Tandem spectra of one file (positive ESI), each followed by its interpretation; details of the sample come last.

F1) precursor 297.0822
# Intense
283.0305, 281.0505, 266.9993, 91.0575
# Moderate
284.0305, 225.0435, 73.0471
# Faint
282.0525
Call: Likely iron adduct ion: FeC10H25O4S+. Retention time: 7.6 min.

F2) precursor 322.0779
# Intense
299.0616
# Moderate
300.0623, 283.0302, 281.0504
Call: Likely siloxane background ion. Retention time: 7.6 min.

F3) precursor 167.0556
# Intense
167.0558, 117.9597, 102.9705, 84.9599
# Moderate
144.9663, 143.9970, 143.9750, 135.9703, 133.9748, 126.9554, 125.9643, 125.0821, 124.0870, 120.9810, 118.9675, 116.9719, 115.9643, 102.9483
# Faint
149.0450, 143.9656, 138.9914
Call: Unknown. Retention time: 7.6 min.

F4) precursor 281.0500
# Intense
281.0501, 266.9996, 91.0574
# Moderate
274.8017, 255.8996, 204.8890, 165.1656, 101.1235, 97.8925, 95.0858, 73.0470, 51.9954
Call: Likely siloxane background ion. Retention time: 7.6 min.

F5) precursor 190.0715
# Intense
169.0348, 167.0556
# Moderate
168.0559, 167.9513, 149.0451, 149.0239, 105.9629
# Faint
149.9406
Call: Likely siloxane background ion. Retention time: 7.6 min.

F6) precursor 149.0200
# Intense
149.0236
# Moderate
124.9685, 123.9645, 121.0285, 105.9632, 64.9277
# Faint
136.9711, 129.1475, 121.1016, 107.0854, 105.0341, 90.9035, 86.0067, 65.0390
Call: No confident match or formula. Retention time: 7.6 min.

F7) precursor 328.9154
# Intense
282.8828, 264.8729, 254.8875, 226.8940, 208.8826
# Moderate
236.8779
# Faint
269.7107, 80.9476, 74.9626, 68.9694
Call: Likely inorganic or metal-containing ion. Retention time: 7.6 min.

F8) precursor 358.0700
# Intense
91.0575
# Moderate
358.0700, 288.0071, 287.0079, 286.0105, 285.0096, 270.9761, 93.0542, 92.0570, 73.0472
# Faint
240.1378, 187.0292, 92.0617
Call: Ranked ion formulas (unconfirmed): C13H16N3O7S+ 0.17. Retention time: 7.7 min.

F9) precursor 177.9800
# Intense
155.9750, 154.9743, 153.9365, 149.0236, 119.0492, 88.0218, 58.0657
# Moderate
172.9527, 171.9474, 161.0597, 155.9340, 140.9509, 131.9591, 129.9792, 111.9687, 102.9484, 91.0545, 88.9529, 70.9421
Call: Likely inorganic or metal-containing ion. Retention time: 7.7 min.

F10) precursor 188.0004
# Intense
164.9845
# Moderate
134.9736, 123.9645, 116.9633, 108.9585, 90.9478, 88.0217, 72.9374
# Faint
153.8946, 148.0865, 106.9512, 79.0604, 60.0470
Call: Likely inorganic or metal-containing ion. Retention time: 7.8 min.

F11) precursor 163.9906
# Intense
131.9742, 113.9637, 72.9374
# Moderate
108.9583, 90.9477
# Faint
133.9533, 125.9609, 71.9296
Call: Likely inorganic or metal-containing ion. Retention time: 7.8 min.

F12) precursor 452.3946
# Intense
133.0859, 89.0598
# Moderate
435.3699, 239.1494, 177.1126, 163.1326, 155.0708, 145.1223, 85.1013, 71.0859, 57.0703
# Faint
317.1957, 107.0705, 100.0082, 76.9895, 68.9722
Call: [M+NH4]+ of C24H50O6; a weak lead is CCCCCCCCCCCCCCOCCOCCOCCOCCOCCO or something close to it. Likely class: Organooxygen compounds. Retention time: 7.9 min.
Ranked candidates for C24H50O6 [M+NH4]+: CCCCCCCCCCCCCCOCCOCCOCCOCCOCCO 0.53 | other 0.47
Annotated peaks: m/z 57.0703 C4H9+ | m/z 71.0859 C5H11+ | m/z 85.1013 C6H13+ | m/z 107.0705 C4H11O3+ | m/z 145.1223 C8H17O2+ | m/z 155.0708 C8H11O3+ | m/z 163.1326 C8H19O3+ | m/z 239.1494 C10H23O6+ | m/z 435.3699 C24H51O6+ (NH3 lost)

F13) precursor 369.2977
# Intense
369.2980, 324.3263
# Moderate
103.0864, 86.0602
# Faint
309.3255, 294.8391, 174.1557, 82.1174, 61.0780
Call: Composition C20H42NaO4+; not identified further. Another ion of the same compound would help confirm this. Retention time: 7.9 min.

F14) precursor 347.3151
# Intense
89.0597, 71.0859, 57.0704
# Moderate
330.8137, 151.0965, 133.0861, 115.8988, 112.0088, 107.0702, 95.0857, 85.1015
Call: [M+H]+ of C20H42O4; probably 2-[2-(2-tetradecoxyethoxy)ethoxy]ethanol, CCCCCCCCCCCCCCOCCOCCOCCO or a near isomer. Likely class: Organooxygen compounds. Retention time: 7.9 min.
Ranked candidates for C20H42O4 [M+H]+: 2-[2-(2-tetradecoxyethoxy)ethoxy]ethanol, CCCCCCCCCCCCCCOCCOCCOCCO 0.71 | other 0.29
Annotated peaks: m/z 57.0704 C4H9+ | m/z 71.0859 C5H11+ | m/z 85.1015 C6H13+ | m/z 95.0857 C7H11+ | m/z 107.0702 C4H11O3+ | m/z 151.0965 C6H15O4+

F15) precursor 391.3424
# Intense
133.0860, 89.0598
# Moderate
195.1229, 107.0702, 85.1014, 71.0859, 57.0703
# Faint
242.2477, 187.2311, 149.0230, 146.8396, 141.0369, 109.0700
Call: [M+H]+ of C22H46O5; a weak lead is 2-[2-[2-(2-tetradecoxyethoxy)ethoxy]ethoxy]ethanol, CCCCCCCCCCCCCCOCCOCCOCCOCCO or something close to it. Likely class: Organooxygen compounds. Retention time: 7.9 min.
Ranked candidates for C22H46O5 [M+H]+: 2-[2-[2-(2-tetradecoxyethoxy)ethoxy]ethoxy]ethanol, CCCCCCCCCCCCCCOCCOCCOCCOCCO 0.65 | other 0.35
Annotated peaks: m/z 57.0703 C4H9+ | m/z 71.0859 C5H11+ | m/z 85.1014 C6H13+ | m/z 107.0702 C4H11O3+ | m/z 195.1229 C8H19O5+

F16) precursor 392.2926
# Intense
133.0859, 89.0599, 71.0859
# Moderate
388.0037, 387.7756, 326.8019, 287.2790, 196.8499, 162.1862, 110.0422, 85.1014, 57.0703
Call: Ranked ion formulas (unconfirmed): C20H43NO4P+ 0.42. Retention time: 7.9 min.

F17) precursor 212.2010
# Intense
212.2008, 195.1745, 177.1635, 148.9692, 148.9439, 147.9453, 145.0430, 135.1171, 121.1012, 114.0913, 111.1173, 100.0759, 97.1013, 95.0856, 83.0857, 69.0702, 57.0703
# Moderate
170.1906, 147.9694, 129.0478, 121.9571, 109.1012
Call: Tentative composition C13H26NO+. A better scan would help confirm this. Retention time: 7.9 min.
Annotated peaks: m/z 57.0703 C4H9+ | m/z 69.0702 C5H9+ | m/z 83.0857 C6H11+ | m/z 95.0856 C7H11+ | m/z 97.1013 C7H13+ | m/z 100.0759 C5H10NO+ | m/z 109.1012 C8H13+ | m/z 111.1173 C8H15+ | m/z 114.0913 C6H12NO+ (C7H14 lost) | m/z 135.1171 C10H15+ (C3H11NO lost) | m/z 170.1906 C11H24N+ (C2H2O lost) | m/z 177.1635 C13H21+ (H2O + NH3 lost) | m/z 195.1745 C13H23O+ (NH3 lost) | m/z 212.2008 C13H26NO+ precursor

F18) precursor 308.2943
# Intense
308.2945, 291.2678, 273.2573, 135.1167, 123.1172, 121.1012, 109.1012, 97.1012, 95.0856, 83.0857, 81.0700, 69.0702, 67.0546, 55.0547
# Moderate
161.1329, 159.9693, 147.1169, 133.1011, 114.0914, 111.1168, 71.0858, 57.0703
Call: Ion C20H38NO+, likely [M+H]+ of C20H37NO; structure open. Retention time: 8.0 min.
Annotated peaks: m/z 55.0547 C4H7+ | m/z 57.0703 C4H9+ | m/z 67.0546 C5H7+ | m/z 69.0702 C5H9+ | m/z 71.0858 C5H11+ | m/z 81.0700 C6H9+ | m/z 83.0857 C6H11+ | m/z 95.0856 C7H11+ | m/z 97.1012 C7H13+ | m/z 109.1012 C8H13+ | m/z 111.1168 C8H15+ | m/z 114.0914 C6H12NO+ | m/z 121.1012 C9H13+ | m/z 123.1172 C9H15+ | m/z 133.1011 C10H13+ | m/z 135.1167 C10H15+ | m/z 147.1169 C11H15+ | m/z 161.1329 C12H17+ | m/z 273.2573 C20H33+ (H2O + NH3 lost) | m/z 291.2678 C20H35O+ (NH3 lost) | m/z 308.2945 C20H38NO+ precursor

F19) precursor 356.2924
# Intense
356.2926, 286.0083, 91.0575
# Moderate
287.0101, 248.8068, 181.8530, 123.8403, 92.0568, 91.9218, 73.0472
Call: Composition C22H39NNaO+; not identified further. Another ion of the same compound would help confirm this. Some main peaks are unassigned, so the spectrum may be mixed. Retention time: 8.2 min.

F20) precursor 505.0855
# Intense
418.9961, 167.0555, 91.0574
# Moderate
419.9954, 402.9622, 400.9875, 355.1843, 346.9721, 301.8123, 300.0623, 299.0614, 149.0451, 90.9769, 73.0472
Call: Likely siloxane background ion. A better scan would help confirm this. Retention time: 8.2 min.

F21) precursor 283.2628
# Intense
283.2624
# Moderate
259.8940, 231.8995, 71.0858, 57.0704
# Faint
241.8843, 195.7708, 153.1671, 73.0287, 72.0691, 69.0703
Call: Tentative composition C18H35O2+. Retention time: 8.2 min.
Annotated peaks: m/z 57.0704 C4H9+ | m/z 69.0703 C5H9+ | m/z 71.0858 C5H11+ | m/z 73.0287 C3H5O2+ | m/z 283.2624 C18H35O2+ precursor

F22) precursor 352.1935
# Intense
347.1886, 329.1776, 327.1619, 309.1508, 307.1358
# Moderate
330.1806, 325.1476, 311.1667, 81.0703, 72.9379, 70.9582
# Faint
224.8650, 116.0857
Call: Mass differences fit C2H7N to 307.1358. Retention time: 8.2 min.

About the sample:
Mass spectrometer: Q Exactive
Sample: run type: standard; method: C18 reverse phase, positive ESI, Q Exactive
Title: ONR Primary Bile acids
MassIVE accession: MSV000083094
